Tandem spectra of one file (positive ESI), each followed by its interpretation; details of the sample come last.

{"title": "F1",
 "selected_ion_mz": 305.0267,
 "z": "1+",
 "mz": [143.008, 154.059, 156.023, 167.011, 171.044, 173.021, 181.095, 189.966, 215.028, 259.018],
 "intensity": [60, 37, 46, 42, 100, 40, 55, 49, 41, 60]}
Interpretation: Unknown. It comes off at 56.4 min.

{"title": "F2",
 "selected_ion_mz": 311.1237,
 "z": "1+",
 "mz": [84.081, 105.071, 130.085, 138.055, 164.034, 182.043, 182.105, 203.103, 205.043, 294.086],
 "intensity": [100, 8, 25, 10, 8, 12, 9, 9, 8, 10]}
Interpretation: Tentative formulas, best first: C14H19N2O6+ (score 0.50, explains 77%). Small ions: 138.055 C7H8NO2+, 84.081 C5H10N+. Often a marker: 84.081 (lysine or pipecolate immonium); isomers are possible. It comes off at 57.9 min.

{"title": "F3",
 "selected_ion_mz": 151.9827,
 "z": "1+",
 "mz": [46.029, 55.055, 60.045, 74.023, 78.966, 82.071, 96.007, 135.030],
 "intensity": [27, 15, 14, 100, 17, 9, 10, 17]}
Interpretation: Tentative formulas, best first: C3H6NO2S2+ (score 0.69, explains 60%). Under C3H6NO2S2+: fragments: 78.966 CH3S2+, 74.023 C2H4NO2+, 60.045 C2H6NO+, 46.029 CH4NO+. It comes off at 58.2 min.

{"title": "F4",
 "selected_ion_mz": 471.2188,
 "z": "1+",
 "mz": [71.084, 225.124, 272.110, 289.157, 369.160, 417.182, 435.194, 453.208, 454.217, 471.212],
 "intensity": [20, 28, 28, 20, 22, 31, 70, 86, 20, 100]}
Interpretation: Losses from the precursor: H2O to 453.208. It comes off at 63.2 min.

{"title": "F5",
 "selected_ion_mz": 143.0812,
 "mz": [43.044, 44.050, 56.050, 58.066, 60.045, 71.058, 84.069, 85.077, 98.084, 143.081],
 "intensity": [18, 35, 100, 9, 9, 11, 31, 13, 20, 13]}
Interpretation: C6H11N2O2+; most likely C6H10N2O2 as [M+H]+. No structure assigned. It comes off at 63.2 min.
Candidates for C6H10N2O2 [M+H]+, with the chance of each: 1,5,6,7,8,8a-hexahydro-[1,3]oxazolo[3,4-a]pyrazin-3-one, O=C1OCC2CNCCN12: 0.14; 2-(3-methyl-2H-imidazol-1-yl)acetic acid, CN1C=CN(CC(=O)O)C1: 0.05; not listed: 0.81
Peaks: 44.050 C2H6N+ loss of C4H5NO2; 56.050 C3H6N+ loss of C3H5NO2; 58.066 C3H8N+ loss of C3H3NO2; 60.045 C2H6NO+ loss of C4H5NO; 143.081 precursor

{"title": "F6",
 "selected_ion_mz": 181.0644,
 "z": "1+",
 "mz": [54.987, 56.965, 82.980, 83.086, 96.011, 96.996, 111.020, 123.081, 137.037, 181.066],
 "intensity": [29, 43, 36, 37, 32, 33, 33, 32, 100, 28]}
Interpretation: Small ions: 83.086 C6H11+. It comes off at 63.8 min.

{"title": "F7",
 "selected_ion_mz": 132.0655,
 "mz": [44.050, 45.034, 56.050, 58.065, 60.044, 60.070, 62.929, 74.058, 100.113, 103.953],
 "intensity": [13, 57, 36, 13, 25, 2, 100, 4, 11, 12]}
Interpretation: C5H10NO3+; most likely C5H9NO3 as [M+H]+. No structure assigned. It comes off at 63.8 min.
Candidates for C5H9NO3 [M+H]+, with the chance of each: 3-(2-hydroxyethyl)-1,3-oxazolidin-5-one, O=C1CN(CCO)CO1: 0.08; 3-(2-hydroxyethyl)-1,3-oxazolidin-4-one, O=C1COCN1CCO: 0.05; not listed: 0.87
Peaks: 44.050 C2H6N+ loss of C3H4O3; 45.034 C2H5O+ loss of C3H5NO2; 56.050 C3H6N+ loss of C2H4O3; 58.065 C3H8N+ loss of C2H2O3; 60.044 C2H6NO+ loss of C3H4O2

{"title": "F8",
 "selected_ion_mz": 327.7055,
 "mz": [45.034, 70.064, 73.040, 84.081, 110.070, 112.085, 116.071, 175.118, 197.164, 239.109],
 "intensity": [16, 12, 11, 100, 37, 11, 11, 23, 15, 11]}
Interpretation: Small ions: 116.071 C5H10NO2+, 84.081 C5H10N+, 73.040 C2H5N2O+, 45.034 C2H5O+. Often a marker: 84.081 (lysine or pipecolate immonium); isomers are possible. It comes off at 65.9 min.

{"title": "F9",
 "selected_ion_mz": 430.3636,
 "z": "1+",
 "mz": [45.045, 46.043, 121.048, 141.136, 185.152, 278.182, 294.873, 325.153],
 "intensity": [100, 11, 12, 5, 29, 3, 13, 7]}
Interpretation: Tentative formulas, best first: C23H48N3O4+ (score 0.30, explains 60%). It comes off at 90.8 min.

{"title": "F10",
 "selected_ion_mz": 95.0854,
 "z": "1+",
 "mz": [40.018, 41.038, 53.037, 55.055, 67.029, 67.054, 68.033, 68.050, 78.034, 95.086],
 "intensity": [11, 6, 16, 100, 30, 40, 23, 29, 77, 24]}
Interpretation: Composition C7H11+; not identified further. A better scan would help confirm this. It comes off at 104.1 min.

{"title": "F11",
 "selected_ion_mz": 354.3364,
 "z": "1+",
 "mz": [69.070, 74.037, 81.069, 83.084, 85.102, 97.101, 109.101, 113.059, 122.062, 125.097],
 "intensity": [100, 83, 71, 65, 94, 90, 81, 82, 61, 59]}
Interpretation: Tentative formulas, best first: C22H44NO2+ (score 0.67, explains 62%). The first would be C22H43NO2 as [M+H]+. Under C22H44NO2+: fragments: 125.097 C8H13O+, 113.059 C6H9O2+, 109.101 C8H13+, 97.101 C7H13+, 85.102 C6H13+, 69.070 C5H9+. It comes off at 108.3 min.

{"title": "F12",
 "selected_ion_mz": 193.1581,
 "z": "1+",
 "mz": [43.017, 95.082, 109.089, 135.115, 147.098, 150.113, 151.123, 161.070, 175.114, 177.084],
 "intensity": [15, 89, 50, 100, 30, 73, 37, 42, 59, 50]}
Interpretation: Best ion formula, uncertain: C13H21O+. Some main peaks are unassigned, so the spectrum may be mixed. It comes off at 108.5 min.

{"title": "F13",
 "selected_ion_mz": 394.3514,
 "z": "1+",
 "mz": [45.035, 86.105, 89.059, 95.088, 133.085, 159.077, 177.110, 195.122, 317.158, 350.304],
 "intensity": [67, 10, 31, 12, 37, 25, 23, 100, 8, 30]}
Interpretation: Best ion formula, uncertain: C21H48NO5+. The call may need more than this one scan. It comes off at 110.1 min.
Peaks: 195.122 C8H19O5+ loss of C13H29N

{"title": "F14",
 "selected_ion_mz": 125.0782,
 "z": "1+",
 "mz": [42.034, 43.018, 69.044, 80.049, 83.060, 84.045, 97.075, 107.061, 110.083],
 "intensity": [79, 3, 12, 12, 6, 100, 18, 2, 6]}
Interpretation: Small ions: 42.034 C2H4N+. It comes off at 116.5 min.

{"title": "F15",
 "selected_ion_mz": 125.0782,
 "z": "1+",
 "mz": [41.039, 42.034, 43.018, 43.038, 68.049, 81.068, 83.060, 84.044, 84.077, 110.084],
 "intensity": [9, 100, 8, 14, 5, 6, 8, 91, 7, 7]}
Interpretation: Not annotated. It comes off at 117.0 min.

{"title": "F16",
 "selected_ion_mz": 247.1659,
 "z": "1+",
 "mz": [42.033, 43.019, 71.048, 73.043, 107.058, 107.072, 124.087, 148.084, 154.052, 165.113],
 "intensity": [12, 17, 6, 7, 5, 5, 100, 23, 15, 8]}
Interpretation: Best ion formula, uncertain: C12H19N6+. It comes off at 119.8 min.
Peaks: 42.033 C2H4N+; 124.087 C6H10N3+ loss of C6H9N3; 165.113 C8H13N4+ loss of C4H6N2

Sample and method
Organism or sample type: Homo sapiens
Mass spectrometer: 6545 Q-TOF LC/MS
Dose: 12 uL injection
Data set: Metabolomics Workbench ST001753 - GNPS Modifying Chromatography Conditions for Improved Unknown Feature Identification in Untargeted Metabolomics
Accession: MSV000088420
